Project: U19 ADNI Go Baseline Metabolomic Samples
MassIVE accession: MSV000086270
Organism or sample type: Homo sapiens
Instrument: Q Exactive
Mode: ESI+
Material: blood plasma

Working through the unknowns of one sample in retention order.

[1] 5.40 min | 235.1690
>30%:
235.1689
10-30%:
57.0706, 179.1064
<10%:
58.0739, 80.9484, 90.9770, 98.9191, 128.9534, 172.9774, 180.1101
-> [M+H]+ of C15H22O2, probably 3,5-Ditert-butyl-4-hydroxybenzaldehyde, CC(C)(C)c1cc(C=O)cc(C(C)(C)C)c1O. Confidence 0.84.
Chance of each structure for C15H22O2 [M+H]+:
- 3,5-Ditert-butyl-4-hydroxybenzaldehyde, CC(C)(C)c1cc(C=O)cc(C(C)(C)C)c1O, p=0.84
- 3,5-Di-tert-butylsalicylaldehyde, CC(C)(C)c1cc(C=O)c(O)c(C(C)(C)C)c1, p=0.08
- none of these, p=0.08
Fragment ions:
- m/z 235.1689 precursor
- m/z 179.1064 C11H15O2+ (*c1cc(C=O)cc(C(C)(C)C)c1O)
- m/z 57.0706 C4H9+ (*C(C)(C)C)

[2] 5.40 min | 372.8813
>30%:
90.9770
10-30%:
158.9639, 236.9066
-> Reads as inorganic or metal-containing ion. Confidence 0.80.

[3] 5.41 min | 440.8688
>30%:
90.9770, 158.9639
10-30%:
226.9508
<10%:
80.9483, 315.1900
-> Reads as inorganic or metal-containing ion. Confidence 0.80.

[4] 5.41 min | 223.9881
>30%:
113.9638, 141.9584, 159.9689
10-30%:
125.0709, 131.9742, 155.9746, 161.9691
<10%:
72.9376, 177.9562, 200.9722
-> Reads as inorganic or metal-containing ion. Confidence 0.80.

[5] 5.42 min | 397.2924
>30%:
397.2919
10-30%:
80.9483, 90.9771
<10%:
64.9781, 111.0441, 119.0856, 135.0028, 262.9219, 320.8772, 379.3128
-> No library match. No formula scored well. Small ions: 119.0856 C9H11+, 111.0441 C6H7O2+.

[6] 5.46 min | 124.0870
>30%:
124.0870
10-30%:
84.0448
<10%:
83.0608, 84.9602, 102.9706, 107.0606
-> Ion formula probably C6H10N3+.

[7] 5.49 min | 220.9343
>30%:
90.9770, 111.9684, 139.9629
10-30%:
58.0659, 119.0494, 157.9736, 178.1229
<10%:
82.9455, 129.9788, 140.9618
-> Reads as inorganic or metal-containing ion. Confidence 0.80.

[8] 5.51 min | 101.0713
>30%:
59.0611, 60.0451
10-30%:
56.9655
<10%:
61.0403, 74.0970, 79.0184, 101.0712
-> Ion formula probably C4H9N2O+. Confidence 0.88.
Fragment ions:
- m/z 101.0712 precursor
- m/z 60.0451 C2H6NO+ loss of C2H3N
- m/z 59.0611 C2H7N2+ loss of C2H2O
